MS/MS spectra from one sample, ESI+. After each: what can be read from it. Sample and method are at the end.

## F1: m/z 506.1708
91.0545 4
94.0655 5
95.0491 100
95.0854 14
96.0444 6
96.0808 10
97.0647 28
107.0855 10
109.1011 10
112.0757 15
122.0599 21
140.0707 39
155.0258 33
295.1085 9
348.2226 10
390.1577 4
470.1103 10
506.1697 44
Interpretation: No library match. Formula: undetermined. Fragments with one fitting formula: 140.0707 C7H10NO2+, 122.0599 C7H8NO+, 112.0757 C6H10NO+, 109.1011 C8H13+, 107.0855 C8H11+, 97.0647 C6H9O+, 96.0808 C6H10N+, 96.0444 C5H6NO+, 95.0854 C7H11+, 95.0491 C6H7O+, 94.0655 C6H8N+. Retention time: 8.4 min.

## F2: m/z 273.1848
95.0857 35 C7H11+
109.1012 17 C8H13+
119.0853 12 C9H11+
133.1012 10
145.1011 10
157.1012 14 C12H13+
161.0960 26 C11H13O+
171.1169 13 C13H15+
175.1114 10 C12H15O+ (C6H10O lost)
175.1480 35 C13H19+ (C5H6O2 lost)
193.1589 27 C13H21O+ (C5H4O lost)
211.1694 10
215.1435 10 C15H19O+ (C3H6O lost)
228.1960 58
237.1639 13 C18H21+ (2 H2O lost)
255.1374 12
255.1748 21 C18H23O+ (H2O lost)
273.1847 100 C18H25O2+ precursor
Interpretation: Composition C18H25O2+; not identified further. Retention time: 8.2 min.

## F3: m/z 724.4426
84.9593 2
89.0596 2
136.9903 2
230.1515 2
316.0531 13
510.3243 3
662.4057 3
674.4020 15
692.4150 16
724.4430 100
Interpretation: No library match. Formula: undetermined. Neutral losses: CH4O to 692.4150. Fragments with one fitting formula: 89.0596 C4H9O2+. Retention time: 8.4 min.

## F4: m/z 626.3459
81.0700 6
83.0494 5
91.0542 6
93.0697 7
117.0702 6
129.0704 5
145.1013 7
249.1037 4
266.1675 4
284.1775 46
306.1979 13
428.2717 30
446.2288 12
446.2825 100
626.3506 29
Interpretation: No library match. Formula candidates: C32H53NO9P+, score 0.54. Assuming C32H53NO9P+: main product ions: 446.2825 C26H41NO3P+, 446.2288 C21H37NO7P+, 129.0704 C10H9+, 117.0702 C9H9+, 93.0697 C7H9+, 91.0542 C7H7+, 83.0494 C5H7O+, 81.0700 C6H9+. Neutral losses: C6H12O6 to 446.2825. Retention time: 7.9 min.

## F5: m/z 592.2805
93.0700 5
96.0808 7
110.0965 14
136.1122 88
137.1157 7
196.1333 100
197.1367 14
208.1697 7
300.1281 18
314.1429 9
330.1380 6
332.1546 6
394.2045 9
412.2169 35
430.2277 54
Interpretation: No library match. Formula: undetermined. Neutral losses: C6H10O5 to 430.2277, C6H12O6 to 412.2169. Fragments with one fitting formula: 136.1122 C9H14N+, 110.0965 C7H12N+, 96.0808 C6H10N+. Retention time: 7.8 min.

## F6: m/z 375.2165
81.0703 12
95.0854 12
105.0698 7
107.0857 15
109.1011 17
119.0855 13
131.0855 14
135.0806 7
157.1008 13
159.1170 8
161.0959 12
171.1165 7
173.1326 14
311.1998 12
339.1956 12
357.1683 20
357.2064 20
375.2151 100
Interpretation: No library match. Formula: undetermined. Neutral losses: H2O to 357.2064, 2 H2O to 339.1956, CH2O2 + H2O to 311.1998. Fragments with one fitting formula: 173.1326 C13H17+, 171.1165 C13H15+, 159.1170 C12H15+, 157.1008 C12H13+, 135.0806 C9H11O+, 131.0855 C10H11+, 119.0855 C9H11+, 109.1011 C8H13+, 107.0857 C8H11+, 105.0698 C8H9+, 95.0854 C7H11+, 81.0703 C6H9+. Retention time: 7.9 min.

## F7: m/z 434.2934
81.0699 12 C6H9+
83.0855 8 C6H11+
95.0856 16 C7H11+
97.1011 7 C7H13+
102.0549 11 C4H8NO2+
107.0855 6 C8H11+
109.1012 14 C8H13+
119.0855 6 C9H11+
123.1169 9 C9H15+
126.0219 100 C2H8NO3S+
137.1326 6 C10H17+
278.1414 6 C12H24NO4S+
291.2680 10 C20H35O+
399.2188 7
416.2837 31 C22H42NO4S+ (H2O lost)
Interpretation: Tentatively the lipid FA 20:1;O amide of taurine (C22H43NO5S, [M+H]+). Retention time: 8.0 min.

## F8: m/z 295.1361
79.0544 34 C6H7+
87.0264 31 C4H7S+
91.0542 40 C7H7+
93.0700 41 C7H9+
105.0699 19 C8H9+
107.0491 43 C7H7O+
113.0419 28 C6H9S+
119.0856 29 C9H11+
121.0648 100 C8H9O+
129.0699 18 C10H9+
131.0854 19 C10H11+
139.0575 24 C8H11S+
143.0856 25 C11H11+
145.0648 34 C10H9O+
147.0805 25 C10H11O+
157.0671 32
171.0807 27 C12H11O+
193.0859 18 C11H13O3+
Interpretation: Tentative composition C16H23O3S+. Retention time: 7.5 min.

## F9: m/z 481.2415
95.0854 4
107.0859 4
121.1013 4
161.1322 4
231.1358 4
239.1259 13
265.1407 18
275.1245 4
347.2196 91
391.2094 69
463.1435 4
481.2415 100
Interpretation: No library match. Formula candidates: C23H38NaO9+, score 0.14. Retention time: 7.7 min.

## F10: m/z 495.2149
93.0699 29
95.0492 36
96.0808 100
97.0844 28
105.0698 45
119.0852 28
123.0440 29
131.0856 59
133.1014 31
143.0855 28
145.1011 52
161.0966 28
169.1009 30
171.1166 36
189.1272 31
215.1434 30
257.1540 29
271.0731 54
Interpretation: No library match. Formula: undetermined. Fragments with one fitting formula: 171.1166 C13H15+, 169.1009 C13H13+, 143.0855 C11H11+, 131.0856 C10H11+, 123.0440 C7H7O2+, 119.0852 C9H11+, 105.0698 C8H9+, 96.0808 C6H10N+, 95.0492 C6H7O+, 93.0699 C7H9+. Retention time: 7.8 min.

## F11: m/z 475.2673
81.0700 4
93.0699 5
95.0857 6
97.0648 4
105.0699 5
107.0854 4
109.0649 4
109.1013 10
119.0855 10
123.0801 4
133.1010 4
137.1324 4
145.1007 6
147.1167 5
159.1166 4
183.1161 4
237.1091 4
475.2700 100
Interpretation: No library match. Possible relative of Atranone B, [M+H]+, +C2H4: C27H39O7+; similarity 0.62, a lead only. Formula candidates: C25H40NaO7+, score 0.17. Fragments with one fitting formula: 159.1166 C12H15+, 147.1167 C11H15+, 137.1324 C10H17+, 123.0801 C8H11O+, 119.0855 C9H11+, 109.1013 C8H13+, 109.0649 C7H9O+, 107.0854 C8H11+, 105.0699 C8H9+, 97.0648 C6H9O+, 95.0857 C7H11+, 93.0699 C7H9+, 81.0700 C6H9+. Retention time: 8.1 min.

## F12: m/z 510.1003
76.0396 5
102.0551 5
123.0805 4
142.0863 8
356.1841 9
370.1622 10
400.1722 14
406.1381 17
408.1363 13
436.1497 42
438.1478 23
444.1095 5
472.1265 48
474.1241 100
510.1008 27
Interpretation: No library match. Formula: undetermined. Neutral losses: HCl to 474.1241. Fragments with one fitting formula: 142.0863 C7H12NO2+. Retention time: 8.0 min.

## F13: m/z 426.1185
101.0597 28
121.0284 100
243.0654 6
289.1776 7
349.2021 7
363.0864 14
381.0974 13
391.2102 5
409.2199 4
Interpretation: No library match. Formula candidates: C22H20NO8+, score 0.78. Assuming C22H20NO8+: assigned ions: 381.0974 C21H17O7+, 363.0864 C21H15O6+, 243.0654 C14H11O4+, 121.0284 C7H5O2+, 101.0597 C5H9O2+. Neutral losses: CH3NO to 381.0974. Retention time: 8.0 min.

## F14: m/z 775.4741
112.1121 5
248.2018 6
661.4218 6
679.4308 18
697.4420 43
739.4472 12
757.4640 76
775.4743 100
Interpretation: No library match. Formula: undetermined. Neutral losses: H2O to 757.4640. Fragments with one fitting formula: 112.1121 C7H14N+. Retention time: 8.4 min.

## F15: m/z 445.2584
81.0700 10 C6H9+
83.0492 10 C5H7O+
95.0856 10 C7H11+
97.0650 9 C6H9O+
105.0697 16 C8H9+
107.0855 20 C8H11+
109.1013 10 C8H13+
119.0858 10 C9H11+
121.1013 9
123.0803 32 C8H11O+
125.0599 14 C7H9O2+
131.0855 9 C10H11+
133.1009 10
145.1013 22
151.0758 23 C9H11O2+
163.1117 100 C11H15O+
221.1168 80 C13H17O3+
225.1482 41 C13H21O3+
Interpretation: Tentative composition C26H37O6+. Retention time: 8.1 min.

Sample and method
Source given for the study: environmental samples
Mass spectrometer: Q Exactive
Method: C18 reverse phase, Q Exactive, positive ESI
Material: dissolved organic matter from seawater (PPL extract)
Extract: solid phase extraction (PPL), methanol
Data set: Lab ETNP 2017 and 2018
Accession: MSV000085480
